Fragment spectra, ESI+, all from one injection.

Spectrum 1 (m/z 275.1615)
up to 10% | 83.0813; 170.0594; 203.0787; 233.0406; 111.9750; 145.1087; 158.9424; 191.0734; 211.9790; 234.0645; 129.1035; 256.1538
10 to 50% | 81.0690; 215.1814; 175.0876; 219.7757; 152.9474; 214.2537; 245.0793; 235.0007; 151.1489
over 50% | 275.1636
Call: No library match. No formula scored well. Losses from the precursor: C6H10O4 to 129.1035. By mass alone: 81.0690 C6H9+. Elutes at 4.1 min.

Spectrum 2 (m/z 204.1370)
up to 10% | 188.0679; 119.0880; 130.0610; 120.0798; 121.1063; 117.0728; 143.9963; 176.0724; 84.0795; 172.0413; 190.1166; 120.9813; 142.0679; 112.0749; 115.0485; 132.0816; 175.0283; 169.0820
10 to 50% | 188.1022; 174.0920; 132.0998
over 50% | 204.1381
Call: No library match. No formula scored well. By mass alone: 84.0795 C5H10N+. Elutes at 4.5 min.

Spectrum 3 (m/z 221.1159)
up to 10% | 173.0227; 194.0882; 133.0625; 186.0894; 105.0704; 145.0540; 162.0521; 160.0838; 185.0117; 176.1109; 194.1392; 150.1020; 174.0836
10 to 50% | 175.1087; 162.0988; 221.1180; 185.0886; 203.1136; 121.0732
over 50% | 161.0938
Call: Ion formula probably C13H17O3+. Another ion of the same compound would help confirm this. Much of the strong signal is not assigned to this ion. Elutes at 4.8 min.

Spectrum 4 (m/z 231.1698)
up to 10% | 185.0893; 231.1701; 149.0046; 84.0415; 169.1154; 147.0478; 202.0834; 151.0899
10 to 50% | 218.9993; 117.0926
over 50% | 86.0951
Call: Ion formula probably C11H23N2O3+. Likely class: Carboxylic acids and derivatives. Estimated probability 0.51. Elutes at 6.0 min.
Peak formulas, by exact mass: 231.1701: C11H23N2O3+ precursor; 86.0951: C5H12N+

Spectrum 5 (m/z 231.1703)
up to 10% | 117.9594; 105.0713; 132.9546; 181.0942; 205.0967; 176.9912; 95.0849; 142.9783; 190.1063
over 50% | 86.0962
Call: Ion formula probably C11H23N2O3+. Estimated probability 0.70. Elutes at 7.7 min.
Peak formulas, by exact mass: 95.0849: C7H11+; 86.0962: C5H12N+

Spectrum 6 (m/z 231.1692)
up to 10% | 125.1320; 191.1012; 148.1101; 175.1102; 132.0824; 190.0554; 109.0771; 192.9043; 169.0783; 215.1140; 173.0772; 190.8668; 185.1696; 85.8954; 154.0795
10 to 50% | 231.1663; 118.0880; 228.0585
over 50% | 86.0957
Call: Ion C11H23N2O3+, likely [M+H]+ of C11H22N2O3; structure open. Likely class: Carboxylic acids and derivatives. Estimated probability 0.87. Elutes at 8.7 min.
Peak formulas, by exact mass: 231.1663: C11H23N2O3+ precursor; 148.1101: C10H14N+; 125.1320: C9H17+; 86.0957: C5H12N+
Structure candidates for C11H22N2O3 [M+H]+, most likely first: 13% Leucylvaline, CC(C)CC(N)C(=O)NC(C(=O)O)C(C)C; 87% none of these

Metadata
Source given for the study: Homo sapiens
Instrument: maXis
Setting: aerobic
Medium: reinforced clostridial medium
Material: culture supernatant
Method: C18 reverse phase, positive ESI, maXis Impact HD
Extract: SPE, 100% methanol elution
Strain: Streptococcus sp. ACS2
Dataset: HMP cultures full set
Tags: bacteria, cultures, gut
Repository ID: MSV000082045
